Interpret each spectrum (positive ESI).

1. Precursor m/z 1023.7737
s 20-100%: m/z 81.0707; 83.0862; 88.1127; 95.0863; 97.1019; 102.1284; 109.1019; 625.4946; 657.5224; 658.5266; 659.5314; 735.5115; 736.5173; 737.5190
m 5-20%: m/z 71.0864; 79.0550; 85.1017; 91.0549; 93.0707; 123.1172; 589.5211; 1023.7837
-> Low-mass fragments fit 109.1019 C8H13+, 102.1284 C6H16N+, 97.1019 C7H13+, 95.0863 C7H11+, 88.1127 C5H14N+, 85.1017 C6H13+, 83.0862 C6H11+, 81.0707 C6H9+. It comes off at 940 s.

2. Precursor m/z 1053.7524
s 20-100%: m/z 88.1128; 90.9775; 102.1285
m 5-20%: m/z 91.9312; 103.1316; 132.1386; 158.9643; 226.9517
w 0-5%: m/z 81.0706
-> Low-mass fragments fit 132.1386 C7H18NO+, 102.1285 C6H16N+, 88.1128 C5H14N+. It comes off at 953 s.

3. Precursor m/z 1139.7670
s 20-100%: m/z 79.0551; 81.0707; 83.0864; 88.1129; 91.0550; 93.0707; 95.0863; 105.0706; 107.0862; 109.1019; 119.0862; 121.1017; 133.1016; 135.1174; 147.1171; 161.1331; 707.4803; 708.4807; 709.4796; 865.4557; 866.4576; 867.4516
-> Low-mass fragments fit 121.1017 C9H13+, 109.1019 C8H13+, 107.0862 C8H11+, 95.0863 C7H11+, 93.0707 C7H9+, 91.0550 C7H7+, 81.0707 C6H9+, 79.0551 C6H7+. It comes off at 858 s.

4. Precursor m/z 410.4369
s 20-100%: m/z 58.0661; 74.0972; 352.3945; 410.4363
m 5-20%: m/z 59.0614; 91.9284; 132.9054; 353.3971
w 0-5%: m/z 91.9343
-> Low-mass fragments fit 74.0972 C4H12N+, 58.0661 C3H8N+. Candidate ion formulas, none certain: C27H56NO+ (score 0.89, explains 57%). The first would be C27H55NO as [M+H]+. It comes off at 486 s.

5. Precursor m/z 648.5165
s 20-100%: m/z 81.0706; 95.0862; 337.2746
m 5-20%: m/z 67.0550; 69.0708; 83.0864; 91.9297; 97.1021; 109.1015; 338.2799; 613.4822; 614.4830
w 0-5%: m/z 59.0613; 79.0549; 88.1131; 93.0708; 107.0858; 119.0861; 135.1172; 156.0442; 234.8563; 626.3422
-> Mass differences fit H2O + NH3 to 613.4822. Low-mass fragments fit 109.1015 C8H13+, 97.1021 C7H13+, 95.0862 C7H11+, 83.0864 C6H11+, 81.0706 C6H9+, 69.0708 C5H9+, 67.0550 C5H7+. It comes off at 732 s.

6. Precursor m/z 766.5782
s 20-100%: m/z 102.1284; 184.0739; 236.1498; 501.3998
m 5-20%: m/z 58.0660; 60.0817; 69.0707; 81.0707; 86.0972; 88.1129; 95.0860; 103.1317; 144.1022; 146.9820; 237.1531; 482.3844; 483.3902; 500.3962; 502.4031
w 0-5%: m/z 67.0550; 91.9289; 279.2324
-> Tentative composition C44H81NO7P+. Class: Glycerophospholipids. It comes off at 802 s.

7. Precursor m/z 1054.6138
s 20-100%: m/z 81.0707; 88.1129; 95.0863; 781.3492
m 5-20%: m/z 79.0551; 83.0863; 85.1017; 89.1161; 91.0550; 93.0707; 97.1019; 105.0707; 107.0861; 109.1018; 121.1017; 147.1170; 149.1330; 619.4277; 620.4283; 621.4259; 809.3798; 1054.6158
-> Low-mass fragments fit 109.1018 C8H13+, 105.0707 C8H9+, 95.0863 C7H11+, 93.0707 C7H9+, 88.1129 C5H14N+, 83.0863 C6H11+, 81.0707 C6H9+, 79.0551 C6H7+. It comes off at 911 s.

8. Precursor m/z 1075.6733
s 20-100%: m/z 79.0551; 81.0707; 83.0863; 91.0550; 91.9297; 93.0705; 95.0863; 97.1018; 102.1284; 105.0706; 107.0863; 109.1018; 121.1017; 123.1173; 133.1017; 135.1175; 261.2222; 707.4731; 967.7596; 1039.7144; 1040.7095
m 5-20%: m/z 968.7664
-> Low-mass fragments fit 121.1017 C9H13+, 109.1018 C8H13+, 107.0863 C8H11+, 102.1284 C6H16N+, 95.0863 C7H11+, 93.0705 C7H9+, 81.0707 C6H9+, 79.0551 C6H7+. It comes off at 854 s.

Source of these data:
Sample origin: Homo sapiens
Acquired on: Q-Exactive
Study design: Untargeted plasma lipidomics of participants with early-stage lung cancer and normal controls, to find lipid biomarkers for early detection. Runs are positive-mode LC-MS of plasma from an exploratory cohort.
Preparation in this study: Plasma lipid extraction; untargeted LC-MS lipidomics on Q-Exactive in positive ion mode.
Clinical group: early-stage lung cancer
Method: positive mode LC-MS, Q-Exactive
Material: plasma
Project: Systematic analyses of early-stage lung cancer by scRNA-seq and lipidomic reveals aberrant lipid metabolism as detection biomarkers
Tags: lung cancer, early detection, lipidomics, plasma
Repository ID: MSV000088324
